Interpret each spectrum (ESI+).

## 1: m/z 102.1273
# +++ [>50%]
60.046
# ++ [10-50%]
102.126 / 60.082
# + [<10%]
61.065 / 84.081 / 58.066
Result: C6H16N+; most likely C6H15N as [M+H]+. No structure assigned. RT 2.4 min.

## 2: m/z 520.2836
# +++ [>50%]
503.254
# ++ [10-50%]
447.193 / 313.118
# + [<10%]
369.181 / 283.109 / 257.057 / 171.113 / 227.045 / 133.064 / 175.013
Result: Neutral losses: NH3 to 503.254. Ranked ion formulas (unconfirmed): C27H42N3O5S+ (score 0.44, explains 96%). RT 2.0 min.

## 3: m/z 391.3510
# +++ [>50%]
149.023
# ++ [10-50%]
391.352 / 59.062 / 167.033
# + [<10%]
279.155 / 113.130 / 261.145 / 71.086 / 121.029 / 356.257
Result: Tentative composition C21H47N2O4+. Another ion of the same compound would help confirm this. RT 2.3 min.

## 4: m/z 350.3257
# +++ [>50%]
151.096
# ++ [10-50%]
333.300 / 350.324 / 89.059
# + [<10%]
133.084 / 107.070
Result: Tentatively 2-[2-(2-tridecoxyethoxy)ethoxy]ethanol, CCCCCCCCCCCCCOCCOCCOCCO or a related isomer (C19H40O4, [M+NH4]+). Class: Organooxygen compounds. Estimated probability 0.51. RT 2.3 min.
Chance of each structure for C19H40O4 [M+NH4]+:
- 2-[2-(2-tridecoxyethoxy)ethoxy]ethanol, CCCCCCCCCCCCCOCCOCCOCCO, p=0.51
- other, p=0.49

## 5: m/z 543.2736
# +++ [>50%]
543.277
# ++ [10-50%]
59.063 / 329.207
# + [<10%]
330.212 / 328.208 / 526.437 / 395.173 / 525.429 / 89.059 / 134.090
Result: Fragments with one fitting formula: 89.059 C4H9O2+. RT 2.4 min.

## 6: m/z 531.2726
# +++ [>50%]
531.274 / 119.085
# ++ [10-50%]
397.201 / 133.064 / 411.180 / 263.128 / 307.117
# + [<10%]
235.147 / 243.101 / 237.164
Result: Tentative composition C33H39O6+. Another ion of the same compound would help confirm this. Estimated probability 0.88. RT 2.2 min.

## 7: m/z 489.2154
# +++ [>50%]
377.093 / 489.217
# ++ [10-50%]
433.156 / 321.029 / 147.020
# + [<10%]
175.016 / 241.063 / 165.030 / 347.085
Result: Tentative composition C23H39O7P2+. Another ion of the same compound would help confirm this. RT 2.1 min.

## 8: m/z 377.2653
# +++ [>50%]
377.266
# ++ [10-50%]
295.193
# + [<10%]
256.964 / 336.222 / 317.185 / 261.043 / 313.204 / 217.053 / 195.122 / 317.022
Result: Tentative composition C21H38NaO4+. Another ion of the same compound would help confirm this. RT 2.3 min.

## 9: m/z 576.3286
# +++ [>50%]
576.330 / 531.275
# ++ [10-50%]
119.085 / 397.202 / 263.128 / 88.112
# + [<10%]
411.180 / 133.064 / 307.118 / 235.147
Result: Fragments with one fitting formula: 119.085 C9H11+, 88.112 C5H14N+. RT 2.2 min.

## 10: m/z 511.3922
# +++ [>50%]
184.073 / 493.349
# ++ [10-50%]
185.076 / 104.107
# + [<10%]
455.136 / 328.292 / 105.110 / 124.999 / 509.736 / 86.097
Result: C25H56N2O6P+; most likely C25H52NO6P as [M+NH4]+. No structure assigned. Class: Glycerophospholipids. Estimated probability 0.75. RT 2.1 min.

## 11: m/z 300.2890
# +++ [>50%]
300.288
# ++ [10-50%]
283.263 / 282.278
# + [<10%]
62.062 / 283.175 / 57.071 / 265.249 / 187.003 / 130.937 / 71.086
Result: Neutral losses: NH3 to 283.263, H2O to 282.278. Assigned ions: 283.263 C18H35O2+, 282.278 C18H36NO+, 71.086 C5H11+. Tentatively Palmitoylethanolamide, CCCCCCCCCCCCCCCC(=O)NCCO or a related isomer (C18H37NO2, [M+H]+). Estimated probability 0.54. RT 2.4 min.
Chance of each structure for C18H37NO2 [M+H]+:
- Palmitoylethanolamide, CCCCCCCCCCCCCCCC(=O)NCCO, p=0.54
- other, p=0.46

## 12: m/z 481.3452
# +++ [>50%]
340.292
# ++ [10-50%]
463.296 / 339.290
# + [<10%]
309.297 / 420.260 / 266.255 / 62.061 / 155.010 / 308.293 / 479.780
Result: Tentative composition C24H51NO6P+. What was isolated is the M+1 isotope of that ion. RT 2.0 min.

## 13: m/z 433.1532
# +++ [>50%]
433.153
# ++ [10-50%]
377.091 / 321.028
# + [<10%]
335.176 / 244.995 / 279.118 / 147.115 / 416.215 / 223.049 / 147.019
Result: Neutral losses: C4H8 to 377.091, H3PO4 to 335.176. Ranked ion formulas (unconfirmed): C21H26N2O6P+ (score 0.10, explains 81%); C24H27NaO4P+ (score 0.10, explains 83%). RT 2.1 min.

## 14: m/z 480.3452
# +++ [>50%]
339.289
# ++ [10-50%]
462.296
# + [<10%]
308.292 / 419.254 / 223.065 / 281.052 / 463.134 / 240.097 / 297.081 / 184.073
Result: Fragments: 339.289 C21H39O3+, 308.292 C20H38NO+. Tentative composition C24H51NO6P+. Estimated probability 0.57. RT 2.0 min.

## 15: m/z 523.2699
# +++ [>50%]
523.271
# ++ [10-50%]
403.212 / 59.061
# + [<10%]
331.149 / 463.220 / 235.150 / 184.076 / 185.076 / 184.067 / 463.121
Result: Fragments with one fitting formula: 59.061 C2H7N2+. RT 2.5 min.

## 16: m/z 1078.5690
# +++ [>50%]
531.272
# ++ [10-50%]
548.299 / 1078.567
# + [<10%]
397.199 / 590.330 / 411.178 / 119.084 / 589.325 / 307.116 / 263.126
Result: Tentative composition C66H80NO12+. Another ion of the same compound would help confirm this. Some main peaks are unassigned, so the spectrum may be mixed. RT 2.1 min.

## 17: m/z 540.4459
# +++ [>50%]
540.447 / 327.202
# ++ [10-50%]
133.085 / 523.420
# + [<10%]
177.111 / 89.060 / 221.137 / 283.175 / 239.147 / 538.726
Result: Peaks explained: 523.420 C28H59O8+, 327.202 C14H31O8+, 283.175 C12H27O7+. C28H62NO8+; most likely C28H58O8 as [M+NH4]+. No structure assigned. Estimated probability 0.87. RT 2.5 min.
Chance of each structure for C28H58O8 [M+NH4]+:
- CCCCCCCCCCCCCCOCCOCCOCCOCCOCCOCCOCCO, p=0.26
- CCCCCCCCCCCCC(C)OCCOCCOCCOCCOCCOCCOCCO (in silico), p=0.06
- other, p=0.68

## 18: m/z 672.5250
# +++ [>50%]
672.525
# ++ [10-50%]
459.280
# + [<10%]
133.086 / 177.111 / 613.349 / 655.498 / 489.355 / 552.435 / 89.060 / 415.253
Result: Neutral losses: NH3 to 655.498. C34H74NO11+; most likely C34H70O11 as [M+NH4]+. No structure assigned. Class: Organooxygen compounds. Estimated probability 0.86. RT 2.2 min.
Chance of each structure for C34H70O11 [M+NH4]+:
- CCCCCCCCCCCCCCOCCOCCOCCOCCOCCOCCOCCOCCOCCOCCO, p=0.35
- CCCCCCCCCCCCC(C)OCCOCCOCCOCCOCCOCCOCCOCCOCCOCCO (in silico), p=0.05
- other, p=0.60

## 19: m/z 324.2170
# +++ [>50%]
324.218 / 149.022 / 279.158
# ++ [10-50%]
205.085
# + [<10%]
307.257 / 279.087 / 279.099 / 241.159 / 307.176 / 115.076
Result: Neutral losses: C2H7N to 279.158. The ion is C18H30NO4+. A better scan would help confirm this. Estimated probability 0.96. RT 2.4 min.

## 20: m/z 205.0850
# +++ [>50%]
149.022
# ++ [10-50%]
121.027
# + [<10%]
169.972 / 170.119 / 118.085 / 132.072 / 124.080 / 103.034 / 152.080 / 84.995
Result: Neutral losses: C4H8 to 149.022. Likely Monobutyl phthalate, CCCCOC(=O)c1ccccc1C(=O)O or a close isomer (C12H14O4, [M+H-H2O]+). Class: Benzene and substituted derivatives. Estimated probability 0.79. RT 2.6 min.
Chance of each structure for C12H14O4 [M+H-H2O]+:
- Monobutyl phthalate, CCCCOC(=O)c1ccccc1C(=O)O, p=0.38
- other, p=0.62

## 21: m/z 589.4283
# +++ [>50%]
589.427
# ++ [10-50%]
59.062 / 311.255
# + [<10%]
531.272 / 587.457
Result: The ion is C30H62NaO9+. Another ion of the same compound would help confirm this. RT 2.4 min.

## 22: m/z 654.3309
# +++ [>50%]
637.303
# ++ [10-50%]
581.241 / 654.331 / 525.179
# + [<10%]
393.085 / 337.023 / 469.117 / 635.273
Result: Neutral losses: NH3 to 637.303. Tentatively CC(C)(C)c1ccc(OP2(=O)OCC3(CO2)COP(=O)(Oc2ccc(C(C)(C)C)cc2C(C)(C)C)OC3)c(C(C)(C)C)c1 (C33H50O8P2, [M+NH4]+). Estimated probability 0.63. RT 2.6 min.
Chance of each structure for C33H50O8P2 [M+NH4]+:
- CC(C)(C)c1ccc(OP2(=O)OCC3(CO2)COP(=O)(Oc2ccc(C(C)(C)C)cc2C(C)(C)C)OC3)c(C(C)(C)C)c1, p=0.63
- other, p=0.37

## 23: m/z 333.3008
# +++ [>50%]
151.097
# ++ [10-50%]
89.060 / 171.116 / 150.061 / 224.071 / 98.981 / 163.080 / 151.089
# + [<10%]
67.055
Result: Tentative composition C19H41O4+. RT 2.2 min.

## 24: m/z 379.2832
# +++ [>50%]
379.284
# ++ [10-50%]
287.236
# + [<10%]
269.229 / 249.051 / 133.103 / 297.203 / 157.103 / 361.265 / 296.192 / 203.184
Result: Tentatively the lipid MG 20:4 (C23H38O4, [M+H]+). RT 2.3 min.

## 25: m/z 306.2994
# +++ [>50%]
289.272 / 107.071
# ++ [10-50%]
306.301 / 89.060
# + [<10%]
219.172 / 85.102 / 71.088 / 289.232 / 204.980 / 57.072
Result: Neutral losses: NH3 to 289.272. Fragments with one fitting formula: 89.060 C4H9O2+. RT 2.4 min.

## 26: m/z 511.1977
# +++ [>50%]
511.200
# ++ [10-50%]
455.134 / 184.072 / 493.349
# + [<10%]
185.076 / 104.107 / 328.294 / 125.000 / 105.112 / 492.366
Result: Neutral losses: C4H8 to 455.134. Fragments with one fitting formula: 104.107 C5H14NO+. RT 2.2 min.

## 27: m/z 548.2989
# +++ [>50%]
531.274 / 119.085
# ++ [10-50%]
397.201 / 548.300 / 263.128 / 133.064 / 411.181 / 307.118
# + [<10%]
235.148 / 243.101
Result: Fragments: 531.274 C33H39O6+, 397.201 C24H29O5+, 119.085 C9H11+. C33H42NO6+; most likely C33H38O6 as [M+NH4]+. No structure assigned. Estimated probability 0.89. RT 2.2 min.

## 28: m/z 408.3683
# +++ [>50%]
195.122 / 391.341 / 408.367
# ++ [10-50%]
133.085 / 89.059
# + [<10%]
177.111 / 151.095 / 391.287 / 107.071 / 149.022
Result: Neutral losses: NH3 to 391.341. Tentatively 2-[2-[2-(2-tetradecoxyethoxy)ethoxy]ethoxy]ethanol, CCCCCCCCCCCCCCOCCOCCOCCOCCO or a related isomer (C22H46O5, [M+NH4]+). Class: Organooxygen compounds. Estimated probability 0.51. RT 2.6 min.
Chance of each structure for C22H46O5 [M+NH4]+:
- 2-[2-[2-(2-tetradecoxyethoxy)ethoxy]ethoxy]ethanol, CCCCCCCCCCCCCCOCCOCCOCCOCCO, p=0.51
- other, p=0.49

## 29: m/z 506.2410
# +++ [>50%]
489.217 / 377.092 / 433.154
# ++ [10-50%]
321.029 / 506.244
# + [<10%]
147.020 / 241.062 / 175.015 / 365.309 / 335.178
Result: Fragments: 489.217 C23H39O7P2+, 433.154 C19H31O7P2+, 377.092 C15H23O7P2+. C23H42NO7P2+; most likely C23H38O7P2 as [M+NH4]+. No structure assigned. Estimated probability 0.81. RT 2.1 min.
Chance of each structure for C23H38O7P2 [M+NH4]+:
- CC(C)(C)c1cc(C(C)(C)C)c(OP2OCC3(CO2)COP(=O)(O)OC3)c(C(C)(C)C)c1 (in silico), p=0.18
- other, p=0.82

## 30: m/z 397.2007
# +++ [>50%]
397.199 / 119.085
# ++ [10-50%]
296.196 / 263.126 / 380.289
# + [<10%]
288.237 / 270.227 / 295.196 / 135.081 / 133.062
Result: Fragments: 263.126 C15H19O4+, 135.081 C9H11O+, 119.085 C9H11+. Tentative composition C24H29O5+. Estimated probability 0.55. RT 2.2 min.

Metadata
Sample origin: Mus musculus
Study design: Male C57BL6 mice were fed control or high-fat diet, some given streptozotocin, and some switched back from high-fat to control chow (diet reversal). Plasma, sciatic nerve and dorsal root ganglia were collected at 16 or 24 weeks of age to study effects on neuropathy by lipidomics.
Sample: material: sciatic nerve; treatment: high-fat diet, diet reversed to control; strain: C57BL/6; time: 24 weeks of age
Title: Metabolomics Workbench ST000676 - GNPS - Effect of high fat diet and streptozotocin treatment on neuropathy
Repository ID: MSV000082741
